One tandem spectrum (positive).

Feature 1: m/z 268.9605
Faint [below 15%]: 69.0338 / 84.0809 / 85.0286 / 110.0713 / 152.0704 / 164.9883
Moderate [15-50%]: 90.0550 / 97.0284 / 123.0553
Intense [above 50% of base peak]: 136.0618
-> Fragments with one fitting formula: 85.0286 C4H5O2+. Retention time: 0.2 min.

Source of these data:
Species: Homo sapiens
MS platform: Q Exactive
Material: human milk
Tags: Human milk, Breastmilk
